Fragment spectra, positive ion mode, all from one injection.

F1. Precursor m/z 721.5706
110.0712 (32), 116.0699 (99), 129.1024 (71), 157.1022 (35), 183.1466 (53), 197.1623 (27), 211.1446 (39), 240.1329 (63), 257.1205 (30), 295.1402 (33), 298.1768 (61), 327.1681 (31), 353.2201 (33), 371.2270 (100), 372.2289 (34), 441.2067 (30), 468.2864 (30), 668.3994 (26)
Low-mass fragments fit 129.1024 C6H13N2O+, 116.0699 C5H10NO2+, 110.0712 C5H8N3+. Often a marker: 110.0712 (histidine immonium); isomers are possible. Eluted at 3.4 min.

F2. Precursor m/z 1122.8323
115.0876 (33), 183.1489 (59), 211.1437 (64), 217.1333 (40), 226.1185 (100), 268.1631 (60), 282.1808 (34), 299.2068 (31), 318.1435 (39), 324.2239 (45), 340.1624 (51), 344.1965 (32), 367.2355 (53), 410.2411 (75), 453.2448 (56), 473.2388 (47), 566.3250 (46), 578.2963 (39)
Not annotated. Eluted at 4.6 min.

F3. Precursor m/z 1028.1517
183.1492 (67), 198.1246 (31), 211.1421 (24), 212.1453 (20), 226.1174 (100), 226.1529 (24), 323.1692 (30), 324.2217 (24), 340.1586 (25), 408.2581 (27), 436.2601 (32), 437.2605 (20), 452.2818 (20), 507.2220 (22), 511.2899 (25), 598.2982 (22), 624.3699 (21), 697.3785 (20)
Not annotated. Eluted at 5.0 min.

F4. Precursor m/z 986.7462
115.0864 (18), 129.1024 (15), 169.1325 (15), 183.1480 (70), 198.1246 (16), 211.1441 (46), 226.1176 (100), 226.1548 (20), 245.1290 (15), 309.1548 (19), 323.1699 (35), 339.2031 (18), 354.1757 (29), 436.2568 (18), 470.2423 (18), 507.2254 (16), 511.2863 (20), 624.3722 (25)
Low-mass fragments fit 129.1024 C6H13N2O+, 115.0864 C5H11N2O+. Eluted at 5.0 min.

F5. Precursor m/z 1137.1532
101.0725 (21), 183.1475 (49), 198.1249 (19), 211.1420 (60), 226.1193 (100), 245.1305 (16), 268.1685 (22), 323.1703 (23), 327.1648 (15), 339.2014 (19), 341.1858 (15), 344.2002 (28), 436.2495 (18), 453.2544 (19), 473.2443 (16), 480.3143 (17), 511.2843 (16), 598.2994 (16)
Unassigned. Eluted at 5.0 min.

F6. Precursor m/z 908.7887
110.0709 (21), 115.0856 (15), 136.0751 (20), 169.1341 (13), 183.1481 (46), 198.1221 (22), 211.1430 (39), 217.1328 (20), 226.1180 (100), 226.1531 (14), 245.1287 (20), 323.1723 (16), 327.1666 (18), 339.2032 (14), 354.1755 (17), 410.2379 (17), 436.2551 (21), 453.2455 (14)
Low-mass fragments fit 169.1341 C9H17N2O+, 110.0709 C5H8N3+. Often a marker: 110.0709 (histidine immonium); isomers are possible. Eluted at 5.0 min.

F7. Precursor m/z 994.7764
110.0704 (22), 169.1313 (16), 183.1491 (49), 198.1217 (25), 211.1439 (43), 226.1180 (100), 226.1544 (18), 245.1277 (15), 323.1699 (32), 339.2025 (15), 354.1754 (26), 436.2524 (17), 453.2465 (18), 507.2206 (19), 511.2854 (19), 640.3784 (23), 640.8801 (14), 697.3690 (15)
Low-mass fragments fit 110.0704 C5H8N3+. Often a marker: 110.0704 (histidine immonium); isomers are possible. Eluted at 5.0 min.

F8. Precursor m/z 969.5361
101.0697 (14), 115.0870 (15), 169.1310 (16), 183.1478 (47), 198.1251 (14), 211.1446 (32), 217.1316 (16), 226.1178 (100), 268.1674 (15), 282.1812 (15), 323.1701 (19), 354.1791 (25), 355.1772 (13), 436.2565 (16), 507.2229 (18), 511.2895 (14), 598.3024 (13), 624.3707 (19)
Low-mass fragments fit 115.0870 C5H11N2O+. Eluted at 5.1 min.

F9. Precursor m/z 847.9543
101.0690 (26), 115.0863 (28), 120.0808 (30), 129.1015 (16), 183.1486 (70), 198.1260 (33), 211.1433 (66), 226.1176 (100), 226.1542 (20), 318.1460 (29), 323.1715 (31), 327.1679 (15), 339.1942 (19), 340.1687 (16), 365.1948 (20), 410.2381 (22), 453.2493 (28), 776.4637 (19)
Low-mass fragments fit 120.0808 C8H10N+, 115.0863 C5H11N2O+. Often a marker: 120.0808 (phenylalanine immonium); isomers are possible. Eluted at 5.1 min.

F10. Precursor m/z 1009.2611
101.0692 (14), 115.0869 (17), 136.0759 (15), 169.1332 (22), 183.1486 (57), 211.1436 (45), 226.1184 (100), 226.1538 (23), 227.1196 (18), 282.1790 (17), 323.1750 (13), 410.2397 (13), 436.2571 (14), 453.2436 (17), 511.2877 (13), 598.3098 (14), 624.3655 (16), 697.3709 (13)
Low-mass fragments fit 136.0759 C8H10NO+, 115.0869 C5H11N2O+. Often a marker: 136.0759 (tyrosine immonium); isomers are possible. Eluted at 5.2 min.

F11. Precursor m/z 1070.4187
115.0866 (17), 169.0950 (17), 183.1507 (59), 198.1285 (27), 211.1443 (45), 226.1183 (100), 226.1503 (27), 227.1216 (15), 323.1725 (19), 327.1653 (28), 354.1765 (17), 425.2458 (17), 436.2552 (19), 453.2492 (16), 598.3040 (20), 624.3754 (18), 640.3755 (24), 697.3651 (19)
Low-mass fragments fit 115.0866 C5H11N2O+. Eluted at 5.4 min.

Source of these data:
Species: Homo sapiens
MS platform: maXis
Study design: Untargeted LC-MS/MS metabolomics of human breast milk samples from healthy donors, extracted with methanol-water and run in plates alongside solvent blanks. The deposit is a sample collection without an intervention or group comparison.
This injection: method: positive ESI, C18 RP-UPLC, maXis Impact, 5 uL injection; clinical group: healthy; material: breast milk; extract: methanol-water (4:1)
Tags: breast milk, GNPS, SEED CMI
Accession: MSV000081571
